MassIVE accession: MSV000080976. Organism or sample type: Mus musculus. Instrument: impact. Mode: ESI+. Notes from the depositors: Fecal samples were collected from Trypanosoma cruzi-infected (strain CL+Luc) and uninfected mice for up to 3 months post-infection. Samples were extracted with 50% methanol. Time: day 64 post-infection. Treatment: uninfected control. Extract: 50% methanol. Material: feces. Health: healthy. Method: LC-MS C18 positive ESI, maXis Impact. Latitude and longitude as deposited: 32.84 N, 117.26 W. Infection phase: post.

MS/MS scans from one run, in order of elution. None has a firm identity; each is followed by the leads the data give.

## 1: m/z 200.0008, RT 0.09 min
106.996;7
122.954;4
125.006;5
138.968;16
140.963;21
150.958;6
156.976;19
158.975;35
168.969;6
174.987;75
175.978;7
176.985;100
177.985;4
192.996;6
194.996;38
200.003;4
Likely inorganic or metal-containing ion. Confidence 0.80.

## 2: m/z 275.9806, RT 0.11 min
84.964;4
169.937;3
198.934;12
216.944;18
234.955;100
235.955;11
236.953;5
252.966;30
Likely inorganic or metal-containing ion. Confidence 0.80.

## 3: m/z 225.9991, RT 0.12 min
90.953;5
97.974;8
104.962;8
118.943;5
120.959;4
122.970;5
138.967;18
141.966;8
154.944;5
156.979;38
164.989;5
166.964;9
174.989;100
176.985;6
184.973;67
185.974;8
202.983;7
Likely inorganic or metal-containing ion. Confidence 0.80.

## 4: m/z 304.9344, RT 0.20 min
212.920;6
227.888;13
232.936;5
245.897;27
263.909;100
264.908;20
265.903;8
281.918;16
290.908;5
Likely inorganic or metal-containing ion. Confidence 0.80.

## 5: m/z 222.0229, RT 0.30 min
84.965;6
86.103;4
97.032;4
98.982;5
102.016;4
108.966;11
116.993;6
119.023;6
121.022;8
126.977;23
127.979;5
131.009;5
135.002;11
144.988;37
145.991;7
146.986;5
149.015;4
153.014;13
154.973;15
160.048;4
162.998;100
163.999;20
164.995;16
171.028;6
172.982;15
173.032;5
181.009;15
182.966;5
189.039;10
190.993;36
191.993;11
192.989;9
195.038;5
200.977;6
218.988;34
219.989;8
Probably not a sample metabolite as such: calcium adduct ion, CaC4H12N3O3S+. Confidence 0.64.

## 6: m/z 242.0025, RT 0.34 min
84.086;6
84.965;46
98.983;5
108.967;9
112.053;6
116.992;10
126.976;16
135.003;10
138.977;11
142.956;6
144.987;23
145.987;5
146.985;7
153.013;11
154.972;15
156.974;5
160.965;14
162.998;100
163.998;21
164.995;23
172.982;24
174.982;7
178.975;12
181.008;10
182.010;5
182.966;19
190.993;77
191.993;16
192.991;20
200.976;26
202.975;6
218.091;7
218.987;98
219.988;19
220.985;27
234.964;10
Likely inorganic or metal-containing ion. Confidence 0.80.

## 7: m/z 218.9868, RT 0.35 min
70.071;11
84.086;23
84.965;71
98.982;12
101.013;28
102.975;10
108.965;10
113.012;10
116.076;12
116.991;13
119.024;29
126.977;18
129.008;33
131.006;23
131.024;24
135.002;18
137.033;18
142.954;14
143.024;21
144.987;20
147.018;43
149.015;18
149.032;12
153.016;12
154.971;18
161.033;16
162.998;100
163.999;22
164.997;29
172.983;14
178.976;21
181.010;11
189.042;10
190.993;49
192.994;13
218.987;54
Best ion formula, uncertain: C7H4N2NaO3S+. The call may need more than this one scan.

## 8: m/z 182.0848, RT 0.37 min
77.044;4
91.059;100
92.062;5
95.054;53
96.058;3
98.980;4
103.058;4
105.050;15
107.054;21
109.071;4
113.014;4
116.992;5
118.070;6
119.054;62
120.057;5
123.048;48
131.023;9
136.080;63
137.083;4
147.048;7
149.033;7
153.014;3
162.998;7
Mass differences fit CH2O2 to 136.080. Tentative formulas, best first: C6H16NO3S+ 0.80. If right, neutral C6H15NO3S, [M+H]+. Assuming C6H16NO3S+: fragments: 147.048 C6H11O2S+, 136.080 C5H14NOS+, 123.048 C4H11O2S+, 119.054 C5H11OS+, 118.070 C5H12NS+, 107.054 C4H11OS+, 91.059 C4H11S+, 77.044 C3H9S+. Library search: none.

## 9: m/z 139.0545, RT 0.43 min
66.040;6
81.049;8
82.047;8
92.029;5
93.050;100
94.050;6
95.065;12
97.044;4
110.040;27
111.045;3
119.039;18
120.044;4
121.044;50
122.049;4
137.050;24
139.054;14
Mass differences fit H2O to 121.044, CO2 to 95.065, CH2O2 to 93.050. Tentative formulas, best first: C3H11N2O2S+ 0.55. If right, neutral C3H10N2O2S, [M+H]+. Assuming C3H11N2O2S+: main product ions: 121.044 C3H9N2OS+, 93.050 C2H9N2S+. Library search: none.

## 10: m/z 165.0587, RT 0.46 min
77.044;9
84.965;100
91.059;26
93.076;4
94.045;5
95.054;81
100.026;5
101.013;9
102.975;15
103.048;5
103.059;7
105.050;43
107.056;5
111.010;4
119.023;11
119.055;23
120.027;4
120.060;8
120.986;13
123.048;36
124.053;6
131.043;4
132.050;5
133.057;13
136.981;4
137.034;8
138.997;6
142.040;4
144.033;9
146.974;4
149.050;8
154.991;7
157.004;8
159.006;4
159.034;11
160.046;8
Likely inorganic or metal-containing ion. A better scan would help confirm this. Confidence 0.70.

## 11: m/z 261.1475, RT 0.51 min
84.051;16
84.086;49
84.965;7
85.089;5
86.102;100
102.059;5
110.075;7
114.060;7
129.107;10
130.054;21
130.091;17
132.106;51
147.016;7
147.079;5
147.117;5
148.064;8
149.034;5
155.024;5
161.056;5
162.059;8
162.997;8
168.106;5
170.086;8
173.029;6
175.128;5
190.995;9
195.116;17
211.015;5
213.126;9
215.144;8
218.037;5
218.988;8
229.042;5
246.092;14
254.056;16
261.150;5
Best ion formula, uncertain: C11H21N2O5+. The call may need more than this one scan. Some main peaks are unassigned, so the spectrum may be mixed.

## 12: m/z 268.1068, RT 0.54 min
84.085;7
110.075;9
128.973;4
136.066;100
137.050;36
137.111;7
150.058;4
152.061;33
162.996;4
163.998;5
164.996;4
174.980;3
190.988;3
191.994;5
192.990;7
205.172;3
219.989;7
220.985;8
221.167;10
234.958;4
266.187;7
The ion is C10H14N5O4+. A better scan would help confirm this. Some main peaks are unassigned, so the spectrum may be mixed.

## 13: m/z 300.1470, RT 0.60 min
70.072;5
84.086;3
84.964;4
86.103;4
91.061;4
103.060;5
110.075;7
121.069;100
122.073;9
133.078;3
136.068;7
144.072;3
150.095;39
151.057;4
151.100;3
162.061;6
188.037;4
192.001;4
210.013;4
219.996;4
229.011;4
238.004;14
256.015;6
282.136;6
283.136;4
Best ion formula, uncertain: C14H22NO6+. A better scan would help confirm this. Some main peaks are unassigned, so the spectrum may be mixed.

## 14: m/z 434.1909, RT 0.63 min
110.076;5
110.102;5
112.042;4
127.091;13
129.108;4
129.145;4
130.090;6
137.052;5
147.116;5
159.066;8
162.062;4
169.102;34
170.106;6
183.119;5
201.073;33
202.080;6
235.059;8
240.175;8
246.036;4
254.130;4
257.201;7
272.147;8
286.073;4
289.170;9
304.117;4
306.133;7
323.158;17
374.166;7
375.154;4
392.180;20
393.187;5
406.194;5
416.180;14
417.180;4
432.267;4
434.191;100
C17H32N5O4S2+; most likely C17H31N5O4S2 as [M+H]+. No structure assigned. A better scan would help confirm this. Confidence 0.81.
Assigned peaks: 169.102 C13H13+; 183.119 C14H15+; 304.117 C12H22N3O2S2+; 306.133 C12H24N3O2S2+; 375.154 C15H27N4O3S2+ (loss of C2H5NO); 392.180 C15H30N5O3S2+ (loss of C2H2O); 406.194 C16H32N5O3S2+ (loss of CO); 416.180 C17H30N5O3S2+ (loss of H2O); 434.191 precursor

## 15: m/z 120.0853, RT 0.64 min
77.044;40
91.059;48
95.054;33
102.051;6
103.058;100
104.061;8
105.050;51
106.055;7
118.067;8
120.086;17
Best ion formula, uncertain: C5H14NS+. The call may need more than this one scan. Confidence 0.73.
Assigned peaks: 91.059 C4H11S+ (loss of CH3N); 103.058 C5H11S+ (loss of NH3); 120.086 precursor
